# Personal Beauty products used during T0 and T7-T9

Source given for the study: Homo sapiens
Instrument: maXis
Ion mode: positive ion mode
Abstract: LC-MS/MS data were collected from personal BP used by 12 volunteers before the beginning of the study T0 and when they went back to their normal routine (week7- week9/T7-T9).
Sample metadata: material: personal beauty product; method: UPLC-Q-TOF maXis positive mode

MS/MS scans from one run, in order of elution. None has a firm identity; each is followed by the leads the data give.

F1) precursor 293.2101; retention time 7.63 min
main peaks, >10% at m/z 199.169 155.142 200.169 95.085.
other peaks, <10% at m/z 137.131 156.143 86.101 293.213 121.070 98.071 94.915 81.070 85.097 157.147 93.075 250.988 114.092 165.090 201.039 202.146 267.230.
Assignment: Best ion formula, uncertain: C18H29O3+. The call may need more than this one scan. (p = 0.56).
Peaks:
293.213: C18H29O3+ precursor
199.169: C12H23O2+ loss of C6H6O
165.090: C10H13O2+
155.142: C10H19O+
137.131: C10H17+
95.085: C7H11+
81.070: C6H9+

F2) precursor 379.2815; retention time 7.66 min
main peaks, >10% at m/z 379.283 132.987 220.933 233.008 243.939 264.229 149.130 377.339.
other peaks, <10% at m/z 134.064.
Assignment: Composition C21H40NaO4+; not identified further. This ion alone may not settle the call.

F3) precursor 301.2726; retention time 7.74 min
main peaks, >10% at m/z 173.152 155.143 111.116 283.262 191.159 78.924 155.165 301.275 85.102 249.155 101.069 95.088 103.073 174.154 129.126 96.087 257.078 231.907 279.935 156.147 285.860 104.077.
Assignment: Likely formula C18H36O3 ([M+H]+, ion C18H37O3+). (p = 0.71).
Peaks:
301.275: C18H37O3+ precursor
283.262: C18H35O2+ loss of H2O
173.152: C10H21O2+
155.143: C10H19O+
111.116: C8H15+
85.102: C6H13+
Ranked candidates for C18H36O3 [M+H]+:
8-hydroxyoctyl decanoate, CCCCCCCCCC(=O)OCCCCCCCCO (0.14)
8-hydroxyoctan-2-yl decanoate, CCCCCCCCCC(=O)OC(C)CCCCCCO (0.04)
other (0.82)

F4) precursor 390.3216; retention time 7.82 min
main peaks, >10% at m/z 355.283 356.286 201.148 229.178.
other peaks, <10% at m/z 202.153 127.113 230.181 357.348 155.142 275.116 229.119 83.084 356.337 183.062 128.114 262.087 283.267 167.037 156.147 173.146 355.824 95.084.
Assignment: Likely formula C21H40O5 ([M+NH4]+, ion C21H44NO5+). (p = 0.81).
Peaks:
355.283: C21H39O4+ loss of H2O + NH3
229.178: C13H25O3+
201.148: C11H21O3+
155.142: C10H19O+
127.113: C8H15O+

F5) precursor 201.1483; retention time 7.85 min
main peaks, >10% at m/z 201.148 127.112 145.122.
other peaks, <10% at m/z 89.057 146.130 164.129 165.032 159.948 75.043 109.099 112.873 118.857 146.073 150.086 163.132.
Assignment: Best ion formula, uncertain: C11H21O3+. Possibly formed in the source. (p = 0.52).
Peaks:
201.148: C11H21O3+ precursor
163.132: C8H19O3+ loss of C3H2
145.122: C8H17O2+ loss of C3H4O
127.112: C8H15O+ loss of C3H6O2
75.043: C3H7O2+

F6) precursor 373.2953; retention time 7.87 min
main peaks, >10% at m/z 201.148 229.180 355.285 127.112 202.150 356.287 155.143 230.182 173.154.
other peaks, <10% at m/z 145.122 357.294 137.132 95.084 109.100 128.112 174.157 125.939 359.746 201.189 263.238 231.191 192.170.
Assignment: Best ion formula, uncertain: C21H41O5+.
Peaks:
355.285: C21H39O4+ loss of H2O
229.180: C13H25O3+
201.148: C11H21O3+
173.154: C10H21O2+
155.143: C10H19O+
145.122: C8H17O2+
137.132: C10H17+
127.112: C8H15O+

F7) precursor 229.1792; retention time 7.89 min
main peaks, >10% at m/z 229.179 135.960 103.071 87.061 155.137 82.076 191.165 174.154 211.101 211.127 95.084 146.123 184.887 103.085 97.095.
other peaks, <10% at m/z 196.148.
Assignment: Composition C13H25O3+; not identified further. This scan alone may not settle the call. Much of the strong signal is not assigned to this ion.

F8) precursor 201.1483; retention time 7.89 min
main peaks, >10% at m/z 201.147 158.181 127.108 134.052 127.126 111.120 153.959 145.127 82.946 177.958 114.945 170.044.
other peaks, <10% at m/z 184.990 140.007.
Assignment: Best ion formula, uncertain: C11H21O3+. This scan alone may not settle the call. Much of the strong signal is not assigned to this ion.

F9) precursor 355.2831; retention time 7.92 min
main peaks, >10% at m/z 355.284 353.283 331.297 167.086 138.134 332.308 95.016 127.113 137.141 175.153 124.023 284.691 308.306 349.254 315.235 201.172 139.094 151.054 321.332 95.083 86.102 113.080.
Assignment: Best ion formula, uncertain: C21H39O4+. This scan alone may not settle the call. Much of the strong signal is not assigned to this ion.

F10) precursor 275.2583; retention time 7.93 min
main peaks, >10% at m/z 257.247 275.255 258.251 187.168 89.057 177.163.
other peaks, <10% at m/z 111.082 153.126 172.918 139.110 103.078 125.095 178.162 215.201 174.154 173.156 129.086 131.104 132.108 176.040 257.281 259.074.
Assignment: Best ion formula, uncertain: C16H35O3+. Possibly formed in the source. (p = 0.60).
Peaks:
275.255: C16H35O3+ precursor
257.247: C16H33O2+ loss of H2O
215.201: C13H27O2+ loss of C3H8O
187.168: C11H23O2+ loss of C5H12O
177.163: C13H21+ loss of C3H14O3
139.110: C9H15O+
125.095: C8H13O+

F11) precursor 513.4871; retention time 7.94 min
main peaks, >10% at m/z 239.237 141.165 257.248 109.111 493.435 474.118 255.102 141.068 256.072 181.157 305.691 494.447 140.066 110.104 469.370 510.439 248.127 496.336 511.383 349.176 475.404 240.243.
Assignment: Best ion formula, uncertain: C32H65O4+. Much of the strong signal is not assigned to this ion.

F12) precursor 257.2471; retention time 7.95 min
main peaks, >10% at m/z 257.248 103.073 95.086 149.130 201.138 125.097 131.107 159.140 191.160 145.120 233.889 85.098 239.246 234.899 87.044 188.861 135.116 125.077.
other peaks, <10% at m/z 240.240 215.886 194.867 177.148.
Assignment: Composition C16H33O2+; not identified further. This scan alone may not settle the call. Much of the strong signal is not assigned to this ion.

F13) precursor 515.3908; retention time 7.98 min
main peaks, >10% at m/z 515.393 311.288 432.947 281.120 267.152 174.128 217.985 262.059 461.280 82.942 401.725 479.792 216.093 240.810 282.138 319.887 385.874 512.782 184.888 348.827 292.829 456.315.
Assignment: Losses from the precursor: C3H9N to 456.315. Small ions: 174.128 C12H16N+. No formula scored well. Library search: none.

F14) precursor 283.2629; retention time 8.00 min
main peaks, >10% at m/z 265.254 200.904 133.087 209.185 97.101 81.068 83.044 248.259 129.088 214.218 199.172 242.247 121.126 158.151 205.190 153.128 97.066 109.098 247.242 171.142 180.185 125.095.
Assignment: Composition C18H35O2+; not identified further. Much of the strong signal is not assigned to this ion.

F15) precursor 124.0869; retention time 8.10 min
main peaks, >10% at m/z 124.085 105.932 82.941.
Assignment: Best ion formula, uncertain: C6H10N3+. This scan alone may not settle the call.
